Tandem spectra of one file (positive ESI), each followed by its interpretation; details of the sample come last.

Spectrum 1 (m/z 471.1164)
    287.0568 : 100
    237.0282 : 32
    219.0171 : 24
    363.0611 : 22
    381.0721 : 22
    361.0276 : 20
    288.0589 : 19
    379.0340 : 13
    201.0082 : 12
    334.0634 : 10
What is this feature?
Reads as iron adduct ion (FeC16H31O12+). RT 3.4 min.

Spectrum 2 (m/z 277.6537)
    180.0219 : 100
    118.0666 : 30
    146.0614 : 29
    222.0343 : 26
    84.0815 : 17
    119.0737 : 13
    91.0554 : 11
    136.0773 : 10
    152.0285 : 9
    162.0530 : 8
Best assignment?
Formula: undetermined. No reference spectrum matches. RT 3.5 min.

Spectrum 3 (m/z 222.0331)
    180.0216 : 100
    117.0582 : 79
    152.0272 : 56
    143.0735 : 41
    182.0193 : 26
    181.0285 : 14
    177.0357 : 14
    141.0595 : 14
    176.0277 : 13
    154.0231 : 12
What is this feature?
Likely formula C11H8ClNO2 ([M+H]+, ion C11H9ClNO2+). Likely class: Indoles and derivatives. RT 3.5 min.
Annotated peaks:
  117.0582: C8H7N+•
  143.0735: C10H9N+•
  152.0272: C8H7ClN+
  176.0277: C10H7ClN+
  177.0357: C10H8ClN+•
  180.0216: C9H7ClNO+

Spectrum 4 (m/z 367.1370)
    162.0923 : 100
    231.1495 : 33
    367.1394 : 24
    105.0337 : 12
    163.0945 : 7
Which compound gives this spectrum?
Ion formula probably C16H24NaO8+. Another ion of the same compound would help confirm this. Some main peaks are unassigned, so the spectrum may be mixed. RT 3.5 min.

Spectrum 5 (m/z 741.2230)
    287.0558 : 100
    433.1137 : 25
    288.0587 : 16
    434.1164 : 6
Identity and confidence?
Tentatively CC1OC(Oc2c(-c3ccc(O)cc3)oc3cc(OC4OC(CO)C(O)C(O)C4OC4OC(C)C(O)C(O)C4O)cc(O)c3c2=O)C(O)C(O)C1O or a related isomer (C33H40O19, [M+H]+). Likely class: Flavonoids. RT 3.6 min.
Annotated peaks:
  287.0558: C15H11O6+
  433.1137: C21H21O10+
Chance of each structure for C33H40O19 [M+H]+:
  CC1OC(Oc2cc(O)c3c(=O)c(OC4OC(C)C(O)C(O)C4OC4OC(CO)C(O)C(O)C4O)c(-c4ccc(O)cc4)oc3c2)C(O)C(O)C1O, p=0.13
  CC1OC(Oc2cc(O)c3c(=O)c(OC4OC(C)C(OC5OC(CO)C(O)C(O)C5O)C(O)C4O)c(-c4ccc(O)cc4)oc3c2)C(O)C(O)C1O, p=0.13
  Kaempferol-3-Glucoside-2''-Rhamnoside-7-Rhamnoside, CC1OC(Oc2cc(O)c3c(=O)c(OC4OC(CO)C(O)C(O)C4OC4OC(C)C(O)C(O)C4O)c(-c4ccc(O)cc4)oc3c2)C(O)C(O)C1O, p=0.08
  CC1OC(Oc2c(-c3ccc(O)cc3)oc3cc(OC4OC(CO)C(O)C(O)C4OC4OC(C)C(O)C(O)C4O)cc(O)c3c2=O)C(O)C(O)C1O, p=0.08
  something else, p=0.58

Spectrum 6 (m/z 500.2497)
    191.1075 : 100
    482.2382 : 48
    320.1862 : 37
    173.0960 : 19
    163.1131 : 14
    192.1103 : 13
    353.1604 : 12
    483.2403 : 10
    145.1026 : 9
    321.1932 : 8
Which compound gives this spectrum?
Ion formula probably C24H38NO10+. RT 3.7 min.
Annotated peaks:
  145.1026: C11H13+
  163.1131: C11H15O+
  191.1075: C12H15O2+
  320.1862: C18H26NO4+
  321.1932: C15H29O7+
  353.1604: C18H25O7+

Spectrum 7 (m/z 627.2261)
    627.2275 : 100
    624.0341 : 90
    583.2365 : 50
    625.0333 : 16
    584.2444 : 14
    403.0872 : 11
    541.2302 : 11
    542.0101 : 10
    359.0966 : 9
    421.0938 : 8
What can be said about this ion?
Ion formula probably C27H40NaO15+. RT 3.7 min.

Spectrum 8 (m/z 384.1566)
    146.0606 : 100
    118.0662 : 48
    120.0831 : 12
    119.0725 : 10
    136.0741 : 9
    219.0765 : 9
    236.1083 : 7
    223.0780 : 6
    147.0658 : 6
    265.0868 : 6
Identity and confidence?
Ion formula probably C20H22N3O5+. RT 3.7 min.
Annotated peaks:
  118.0662: C8H8N+
  146.0606: C9H8NO+
  219.0765: C11H11N2O3+
  223.0780: C15H11O2+
  236.1083: C16H14NO+
  265.0868: C17H13O3+

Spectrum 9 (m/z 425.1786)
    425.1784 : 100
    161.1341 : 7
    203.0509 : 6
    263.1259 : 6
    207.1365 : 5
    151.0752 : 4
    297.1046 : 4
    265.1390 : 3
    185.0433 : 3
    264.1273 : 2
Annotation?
Ion formula probably C19H30NaO9+. RT 3.7 min.
Annotated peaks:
  161.1341: C12H17+
  185.0433: C6H10NaO5+
  207.1365: C11H20NaO2+
  263.1259: C13H20NaO4+
  425.1784: C19H30NaO9+ precursor
Chance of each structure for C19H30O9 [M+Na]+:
  Spionoside B, CC(C=CC1(O)C2(C)COC1(C)CC(=O)C2)OC1OC(CO)C(O)C(O)C1O, p=0.13
  something else, p=0.87

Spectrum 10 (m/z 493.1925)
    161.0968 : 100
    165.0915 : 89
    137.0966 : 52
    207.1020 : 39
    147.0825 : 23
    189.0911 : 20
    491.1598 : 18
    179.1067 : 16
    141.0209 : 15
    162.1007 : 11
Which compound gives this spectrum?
Likely formula C21H32O13 ([M+H]+, ion C21H33O13+). RT 3.7 min.
Annotated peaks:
  137.0966: C9H13O+
  147.0825: C10H11O+
  161.0968: C11H13O+
  165.0915: C10H13O2+
  179.1067: C11H15O2+
  189.0911: C12H13O2+
  207.1020: C12H15O3+

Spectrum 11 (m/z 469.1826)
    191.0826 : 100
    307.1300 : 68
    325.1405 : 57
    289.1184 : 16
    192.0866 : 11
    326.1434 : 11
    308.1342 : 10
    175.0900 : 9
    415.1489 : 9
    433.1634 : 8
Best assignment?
Ion formula probably C21H29N2O10+. RT 3.8 min.
Annotated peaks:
  191.0826: C10H11N2O2+
  289.1184: C15H17N2O4+
  307.1300: C15H19N2O5+
  325.1405: C15H21N2O6+
  433.1634: C21H25N2O8+

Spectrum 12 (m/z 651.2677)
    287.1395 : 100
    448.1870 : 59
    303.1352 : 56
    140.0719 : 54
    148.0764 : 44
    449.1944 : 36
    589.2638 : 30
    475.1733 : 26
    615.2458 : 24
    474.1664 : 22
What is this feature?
Likely formula C33H38N4O10 ([M+H]+, ion C33H39N4O10+). Likely class: Tetrapyrroles and derivatives. RT 3.9 min.
Annotated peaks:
  140.0719: C7H10NO2+
  148.0764: C9H10NO+
  287.1395: C16H19N2O3+
  303.1352: C16H19N2O4+
  449.1944: C22H29N2O8+
  475.1733: C23H27N2O9+
  615.2458: C33H35N4O8+

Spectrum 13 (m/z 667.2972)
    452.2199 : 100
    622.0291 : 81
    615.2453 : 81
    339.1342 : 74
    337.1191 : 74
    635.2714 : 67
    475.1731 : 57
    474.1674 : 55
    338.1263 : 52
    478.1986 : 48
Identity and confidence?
Likely formula C34H42N4O10 ([M+H]+, ion C34H43N4O10+). Likely class: Tetrapyrroles and derivatives. This scan alone may not settle the call. RT 4.1 min.
Annotated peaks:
  337.1191: C19H17N2O4+
  338.1263: C16H20NO7+
  452.2199: C25H30N3O5+
  474.1674: C26H24N3O6+
  475.1731: C23H27N2O9+
  478.1986: C26H28N3O6+
  615.2453: C33H35N4O8+
  635.2714: C33H39N4O9+
Chance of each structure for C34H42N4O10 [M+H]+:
  COC(=O)C1C(=O)c2c([nH]c(CC3NC(=O)C(C)=C3CCO)c2C)C1c1[nH]c(CC2NC(=O)C(C(O)CO)=C2C)c(C)c1CCC(=O)O (in silico), p=0.13
  something else, p=0.87

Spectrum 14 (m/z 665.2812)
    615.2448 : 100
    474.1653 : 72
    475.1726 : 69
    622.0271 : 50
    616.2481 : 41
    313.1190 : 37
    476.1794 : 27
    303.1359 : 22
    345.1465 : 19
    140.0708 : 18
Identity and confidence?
Likely formula C34H40N4O10 ([M+H]+, ion C34H41N4O10+). Likely class: Tetrapyrroles and derivatives. RT 4.2 min.
Annotated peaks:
  140.0708: C7H10NO2+
  303.1359: C16H19N2O4+
  313.1190: C17H17N2O4+
  345.1465: C18H21N2O5+
  474.1653: C23H26N2O9+•
  475.1726: C23H27N2O9+
  476.1794: C23H28N2O9+•

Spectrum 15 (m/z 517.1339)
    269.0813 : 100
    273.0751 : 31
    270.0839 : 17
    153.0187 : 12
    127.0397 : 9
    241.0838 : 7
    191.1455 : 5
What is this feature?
Likely 6'-Malonyl Ononin, COc1ccc(-c2coc3cc(OC4OC(COC(=O)CC(=O)O)C(O)C(O)C4O)ccc3c2=O)cc1 or a close isomer (C25H24O12, [M+H]+). RT 4.3 min.
Annotated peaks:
  127.0397: C6H7O3+
  153.0187: C7H5O4+
  191.1455: C13H19O+
  269.0813: C16H13O4+
Chance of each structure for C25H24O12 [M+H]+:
  6'-Malonyl Ononin, COc1ccc(-c2coc3cc(OC4OC(COC(=O)CC(=O)O)C(O)C(O)C4O)ccc3c2=O)cc1, p=0.38
  something else, p=0.62

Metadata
Source given for the study: food metagenome
MS platform: maXis
Material: lentil_red
Data set: GFOP - subsets - Qemistree
Accession: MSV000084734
